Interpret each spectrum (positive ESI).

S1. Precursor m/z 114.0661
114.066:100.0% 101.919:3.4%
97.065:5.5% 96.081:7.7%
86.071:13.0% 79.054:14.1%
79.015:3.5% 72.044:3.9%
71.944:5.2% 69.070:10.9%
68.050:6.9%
Tentative composition C4H8N3O+. This spectrum alone may not be enough to confirm it. RT = 8.4 min

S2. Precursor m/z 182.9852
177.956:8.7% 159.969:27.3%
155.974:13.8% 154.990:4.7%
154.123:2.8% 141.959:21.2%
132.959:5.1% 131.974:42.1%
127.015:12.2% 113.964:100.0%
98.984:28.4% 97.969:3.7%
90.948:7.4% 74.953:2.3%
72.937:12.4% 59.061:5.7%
Reads as inorganic or metal-containing ion. RT = 8.2 min

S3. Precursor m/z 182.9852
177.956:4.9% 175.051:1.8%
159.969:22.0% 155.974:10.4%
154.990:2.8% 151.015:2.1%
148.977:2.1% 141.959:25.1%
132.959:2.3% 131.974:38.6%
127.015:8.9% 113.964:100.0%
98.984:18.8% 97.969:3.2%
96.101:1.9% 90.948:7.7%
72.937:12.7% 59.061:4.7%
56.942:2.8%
Reads as inorganic or metal-containing ion. RT = 8.6 min

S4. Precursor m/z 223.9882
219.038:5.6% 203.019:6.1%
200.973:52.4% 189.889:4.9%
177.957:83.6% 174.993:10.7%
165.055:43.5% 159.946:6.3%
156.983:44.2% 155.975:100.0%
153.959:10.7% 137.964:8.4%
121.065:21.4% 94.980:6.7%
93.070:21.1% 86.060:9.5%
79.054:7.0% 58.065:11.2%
Reads as inorganic or metal-containing ion. RT = 8.7 min

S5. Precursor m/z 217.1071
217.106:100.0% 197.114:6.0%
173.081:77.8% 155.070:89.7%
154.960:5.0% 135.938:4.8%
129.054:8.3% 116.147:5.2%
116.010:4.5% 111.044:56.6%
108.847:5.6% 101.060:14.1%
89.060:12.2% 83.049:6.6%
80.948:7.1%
Tentatively Lactone G (AA-DEG), O=C1CCCCC(=O)OCCOCCO1 or a related isomer (C10H16O5, [M+H]+). RT = 8.7 min.
Possible structures for C10H16O5 [M+H]+ (probability): Lactone G (AA-DEG), O=C1CCCCC(=O)OCCOCCO1, p=0.30; something else, p=0.70
Peak formulas, by exact mass: m/z 83.049 C5H7O+; m/z 89.060 C4H9O2+; m/z 101.060 C5H9O2+; m/z 111.044 C6H7O2+; m/z 129.054 C6H9O3+; m/z 155.070 C8H11O3+; m/z 173.081 C8H13O4+; m/z 217.106 precursor

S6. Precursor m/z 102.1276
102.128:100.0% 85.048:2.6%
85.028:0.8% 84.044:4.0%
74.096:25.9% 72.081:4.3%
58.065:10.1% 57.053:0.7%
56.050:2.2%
[M+H]+ of C6H15N, probably Triethylamine, CCN(CC)CC. Likely class: Organonitrogen compounds. RT = 8.5 min.
Possible structures for C6H15N [M+H]+ (probability): Triethylamine, CCN(CC)CC, p=0.75; something else, p=0.25
Peak formulas, by exact mass: m/z 58.065 C3H8N+; m/z 72.081 C4H10N+; m/z 74.096 C4H12N+; m/z 102.128 precursor

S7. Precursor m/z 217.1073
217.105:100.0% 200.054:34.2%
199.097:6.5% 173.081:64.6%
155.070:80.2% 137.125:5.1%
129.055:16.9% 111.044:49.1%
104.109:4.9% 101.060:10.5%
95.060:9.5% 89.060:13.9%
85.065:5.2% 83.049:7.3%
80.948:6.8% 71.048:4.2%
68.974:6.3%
Tentative formulas, best first: C10H17O5+ (67% of fragment height). The first would be C10H16O5 as [M+H]+. If C10H17O5+: peaks explained: 199.097 C10H15O4+, 173.081 C8H13O4+, 155.070 C8H11O3+, 129.055 C6H9O3+, 111.044 C6H7O2+, 101.060 C5H9O2+, 89.060 C4H9O2+, 85.065 C5H9O+, 83.049 C5H7O+. RT = 8.6 min

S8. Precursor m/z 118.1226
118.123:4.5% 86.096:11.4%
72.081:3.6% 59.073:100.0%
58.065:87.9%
Likely formula C6H15NO ([M+H]+, ion C6H16NO+). RT = 8.2 min.
Possible structures for C6H16NO [M]+ (probability): 2-methylcholine, CC(O)C[N+](C)(C)C, p=0.12; 3-hydroxypropyl(trimethyl)azanium, C[N+](C)(C)CCCO, p=0.04; something else, p=0.84
Peak formulas, by exact mass: m/z 58.065 C3H8N+; m/z 86.096 C5H12N+; m/z 118.123 precursor

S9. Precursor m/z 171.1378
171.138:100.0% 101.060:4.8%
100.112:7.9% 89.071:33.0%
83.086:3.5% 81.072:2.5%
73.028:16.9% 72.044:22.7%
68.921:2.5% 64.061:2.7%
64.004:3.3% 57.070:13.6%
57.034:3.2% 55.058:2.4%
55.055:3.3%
Likely formula C10H18O2 ([M+H]+, ion C10H19O2+). RT = 8.4 min

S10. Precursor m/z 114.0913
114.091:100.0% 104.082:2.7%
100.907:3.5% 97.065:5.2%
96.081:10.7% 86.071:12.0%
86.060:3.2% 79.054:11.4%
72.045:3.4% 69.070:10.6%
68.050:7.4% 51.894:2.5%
Likely formula C6H11NO ([M+H]+, ion C6H12NO+). RT = 8.6 min.
Possible structures (probability): Caprolactam, OC1=NCCCCC1 as [M+H]+, p=0.32; Aminocaproic acid, NCCCCCC(=O)O as [M+H-H2O]+, p=0.04; something else, p=0.64
Peak formulas, by exact mass: m/z 68.050 C4H6N+; m/z 69.070 C5H9+; m/z 72.045 C3H6NO+; m/z 79.054 C6H7+; m/z 86.060 C4H8NO+; m/z 96.081 C6H10N+; m/z 97.065 C6H9O+; m/z 114.091 precursor

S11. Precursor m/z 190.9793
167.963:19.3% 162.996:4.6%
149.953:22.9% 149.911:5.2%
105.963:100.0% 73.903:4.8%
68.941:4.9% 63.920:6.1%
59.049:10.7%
Reads as inorganic or metal-containing ion. RT = 8.5 min

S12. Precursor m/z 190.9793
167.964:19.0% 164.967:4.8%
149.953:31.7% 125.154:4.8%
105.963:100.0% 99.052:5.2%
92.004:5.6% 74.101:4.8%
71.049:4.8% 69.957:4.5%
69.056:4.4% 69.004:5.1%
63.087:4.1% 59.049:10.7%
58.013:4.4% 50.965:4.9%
Reads as inorganic or metal-containing ion. RT = 8.3 min

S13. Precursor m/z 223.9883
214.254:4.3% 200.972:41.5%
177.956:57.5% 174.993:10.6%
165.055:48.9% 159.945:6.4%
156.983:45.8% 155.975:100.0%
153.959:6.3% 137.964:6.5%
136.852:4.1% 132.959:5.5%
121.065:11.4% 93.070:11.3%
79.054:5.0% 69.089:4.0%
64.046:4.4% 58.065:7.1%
Reads as inorganic or metal-containing ion. A better scan would help confirm this. RT = 8.4 min

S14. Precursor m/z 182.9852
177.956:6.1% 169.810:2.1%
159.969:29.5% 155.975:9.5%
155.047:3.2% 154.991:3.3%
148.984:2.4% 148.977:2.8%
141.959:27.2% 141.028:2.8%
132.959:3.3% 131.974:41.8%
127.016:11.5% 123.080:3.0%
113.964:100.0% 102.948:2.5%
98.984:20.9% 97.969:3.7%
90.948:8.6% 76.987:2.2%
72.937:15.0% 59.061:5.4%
Reads as inorganic or metal-containing ion. RT = 8.4 min

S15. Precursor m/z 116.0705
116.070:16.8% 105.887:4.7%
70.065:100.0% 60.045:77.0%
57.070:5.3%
Tentatively Proline, O=C(O)C1CCCN1 (C5H9NO2, [M+H]+). Likely class: Carboxylic acids and derivatives. RT = 8.4 min.
Possible structures for C5H9NO2 [M+H]+ (probability): Proline, O=C(O)C1CCCN1, p=0.66; something else, p=0.34
Peak formulas, by exact mass: m/z 57.070 C4H9+; m/z 60.045 C2H6NO+; m/z 70.065 C4H8N+; m/z 116.070 precursor

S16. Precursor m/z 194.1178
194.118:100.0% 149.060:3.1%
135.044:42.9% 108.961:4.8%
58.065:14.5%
Likely formula C11H15NO2 ([M+H]+, ion C11H16NO2+). RT = 8.6 min.
Possible structures for C11H15NO2 [M+H]+ (probability): 1,3-Benzodioxolylbutanamine, CCC(N)Cc1ccc2c(c1)OCO2, p=0.14; 3-[[ethyl(methyl)amino]methyl]benzoic acid, CCN(C)Cc1cccc(C(=O)O)c1, p=0.03; something else, p=0.83
Peak formulas, by exact mass: m/z 58.065 C3H8N+; m/z 135.044 C8H7O2+; m/z 149.060 C9H9O2+; m/z 194.118 precursor

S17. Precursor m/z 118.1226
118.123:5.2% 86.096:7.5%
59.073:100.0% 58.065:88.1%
Likely formula C6H15NO ([M+H]+, ion C6H16NO+). RT = 8.4 min.
Possible structures for C6H16NO [M]+ (probability): 2-methylcholine, CC(O)C[N+](C)(C)C, p=0.12; 3-hydroxypropyl(trimethyl)azanium, C[N+](C)(C)CCCO, p=0.04; something else, p=0.84
Peak formulas, by exact mass: m/z 58.065 C3H8N+; m/z 86.096 C5H12N+; m/z 118.123 precursor

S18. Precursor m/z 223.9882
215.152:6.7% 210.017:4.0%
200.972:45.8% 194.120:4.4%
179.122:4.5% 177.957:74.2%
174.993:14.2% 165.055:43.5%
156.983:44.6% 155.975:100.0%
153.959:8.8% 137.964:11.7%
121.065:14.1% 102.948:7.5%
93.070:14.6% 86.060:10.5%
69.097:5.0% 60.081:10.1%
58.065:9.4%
Reads as inorganic or metal-containing ion. RT = 8.6 min

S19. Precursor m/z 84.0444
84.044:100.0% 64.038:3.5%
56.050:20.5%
Likely formula C4H5NO ([M+H]+, ion C4H6NO+). A better scan would help confirm this. RT = 8.4 min.
Peak formulas, by exact mass: m/z 56.050 C3H6N+; m/z 84.044 precursor

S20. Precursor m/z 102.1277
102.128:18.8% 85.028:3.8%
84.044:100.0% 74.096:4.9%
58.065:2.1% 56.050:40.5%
Ion formula C6H16N+; adduct and structure open. Much of the strong signal is not assigned to this ion. RT = 8.7 min

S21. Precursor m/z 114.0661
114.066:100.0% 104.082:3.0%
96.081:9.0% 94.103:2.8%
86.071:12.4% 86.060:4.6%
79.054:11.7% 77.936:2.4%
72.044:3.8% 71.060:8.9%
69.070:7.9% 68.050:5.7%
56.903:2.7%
Tentative composition C4H8N3O+. This spectrum alone may not be enough to confirm it. RT = 8.7 min

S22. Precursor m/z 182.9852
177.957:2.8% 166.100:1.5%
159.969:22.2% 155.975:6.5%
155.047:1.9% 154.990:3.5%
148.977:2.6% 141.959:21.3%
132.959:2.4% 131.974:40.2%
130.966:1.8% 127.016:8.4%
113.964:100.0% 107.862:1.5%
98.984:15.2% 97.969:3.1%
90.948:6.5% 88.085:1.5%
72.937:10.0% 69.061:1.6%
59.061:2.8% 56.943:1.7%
Reads as inorganic or metal-containing ion. RT = 8.7 min

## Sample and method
Organism or sample type: Komagataella phaffii
Mass spectrometer: Q Exactive HF
Method: HILIC BEH Amide, positive mode, Q Exactive HF, ddMS2
Data set: Komagataella phaffii metabolites BEH Amide 10mM HCOONH4 17min
Repository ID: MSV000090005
